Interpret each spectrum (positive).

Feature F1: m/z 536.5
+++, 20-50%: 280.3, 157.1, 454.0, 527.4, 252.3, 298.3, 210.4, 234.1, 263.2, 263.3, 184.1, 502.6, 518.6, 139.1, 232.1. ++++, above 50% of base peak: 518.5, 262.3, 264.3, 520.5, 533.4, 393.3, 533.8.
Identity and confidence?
Tentative composition C34H66NO3+. This spectrum alone may not be enough to confirm it. It comes off at 2339 s.

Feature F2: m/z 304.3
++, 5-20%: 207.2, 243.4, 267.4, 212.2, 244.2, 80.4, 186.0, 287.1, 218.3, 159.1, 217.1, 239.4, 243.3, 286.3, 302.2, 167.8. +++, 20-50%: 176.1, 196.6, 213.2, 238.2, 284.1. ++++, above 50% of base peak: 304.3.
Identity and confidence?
Tentative composition C21H38N+. A better scan would help confirm this. It comes off at 2406 s.

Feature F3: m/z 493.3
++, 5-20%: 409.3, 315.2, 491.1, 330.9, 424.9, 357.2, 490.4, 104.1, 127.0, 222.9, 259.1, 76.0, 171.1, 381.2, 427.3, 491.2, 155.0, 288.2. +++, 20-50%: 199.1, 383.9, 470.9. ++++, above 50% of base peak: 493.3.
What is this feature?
Tentative composition C26H46NaO7+. This spectrum alone may not be enough to confirm it. It comes off at 2152 s.

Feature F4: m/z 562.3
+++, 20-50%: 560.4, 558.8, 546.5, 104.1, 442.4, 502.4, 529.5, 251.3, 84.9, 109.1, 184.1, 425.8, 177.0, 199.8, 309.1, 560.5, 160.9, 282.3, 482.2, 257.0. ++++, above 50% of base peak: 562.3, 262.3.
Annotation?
Tentative composition C26H54KNO7P+. Another ion of the same compound would help confirm this. It comes off at 2268 s.

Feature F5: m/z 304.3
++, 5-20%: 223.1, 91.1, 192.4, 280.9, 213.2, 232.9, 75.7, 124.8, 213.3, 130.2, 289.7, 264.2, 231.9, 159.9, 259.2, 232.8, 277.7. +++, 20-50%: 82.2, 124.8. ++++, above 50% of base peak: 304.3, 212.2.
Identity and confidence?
Tentative composition C21H38N+. A better scan would help confirm this. It comes off at 2591 s.

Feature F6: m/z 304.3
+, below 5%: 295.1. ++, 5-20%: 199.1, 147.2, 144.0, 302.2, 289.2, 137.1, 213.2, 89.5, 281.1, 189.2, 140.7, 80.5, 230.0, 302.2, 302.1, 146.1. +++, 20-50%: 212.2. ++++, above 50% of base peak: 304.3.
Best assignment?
Tentative composition C21H38N+. A better scan would help confirm this. It comes off at 2344 s.

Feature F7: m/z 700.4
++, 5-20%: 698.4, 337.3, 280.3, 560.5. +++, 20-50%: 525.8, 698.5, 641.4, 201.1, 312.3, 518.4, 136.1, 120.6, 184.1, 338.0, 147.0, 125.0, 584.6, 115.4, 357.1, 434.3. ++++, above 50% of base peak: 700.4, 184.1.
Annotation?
Tentative composition C35H68NNaO9P+. This spectrum alone may not be enough to confirm it. It comes off at 2554 s.

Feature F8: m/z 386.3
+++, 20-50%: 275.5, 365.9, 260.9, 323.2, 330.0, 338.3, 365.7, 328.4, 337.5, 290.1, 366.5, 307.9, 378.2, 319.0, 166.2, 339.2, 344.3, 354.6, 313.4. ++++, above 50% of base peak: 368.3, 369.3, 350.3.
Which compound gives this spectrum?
Tentative composition C22H44NO4+. This spectrum alone may not be enough to confirm it. It comes off at 1681 s.

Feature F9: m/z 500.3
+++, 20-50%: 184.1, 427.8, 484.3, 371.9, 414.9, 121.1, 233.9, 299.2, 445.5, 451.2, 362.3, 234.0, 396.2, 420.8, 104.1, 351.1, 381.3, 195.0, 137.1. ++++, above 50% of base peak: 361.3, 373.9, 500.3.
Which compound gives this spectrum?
Tentative composition C23H44NNaO7P+. Another ion of the same compound would help confirm this. It comes off at 1893 s.

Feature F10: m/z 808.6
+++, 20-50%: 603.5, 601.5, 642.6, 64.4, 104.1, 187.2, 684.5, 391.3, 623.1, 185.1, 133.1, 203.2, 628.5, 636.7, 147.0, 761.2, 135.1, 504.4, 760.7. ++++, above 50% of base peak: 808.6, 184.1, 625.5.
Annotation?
Tentative composition C44H84NNaO8P+. Another ion of the same compound would help confirm this. (p = 0.58). It comes off at 1901 s.

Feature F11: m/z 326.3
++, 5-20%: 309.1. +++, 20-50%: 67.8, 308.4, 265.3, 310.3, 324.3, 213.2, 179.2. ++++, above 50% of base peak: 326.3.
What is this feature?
Tentative composition C20H40NO2+. A better scan would help confirm this. It comes off at 2426 s.

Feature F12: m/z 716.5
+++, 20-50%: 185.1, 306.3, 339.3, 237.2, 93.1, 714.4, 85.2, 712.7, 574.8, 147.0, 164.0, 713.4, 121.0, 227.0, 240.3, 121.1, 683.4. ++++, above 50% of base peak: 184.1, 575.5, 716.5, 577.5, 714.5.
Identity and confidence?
Tentative composition C39H75NO8P+. A better scan would help confirm this. It comes off at 2368 s.

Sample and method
Organism: Mus musculus
Mass spectrometer: maXis
Study design: Mass spectrometry of mouse samples from a maternal immune stimulation model of autism. Samples cover feces, intestine, cecum, brain and serum, plus plant feed and control runs.
Material: intestine
Data set: Autism MIA mouse model 20140808
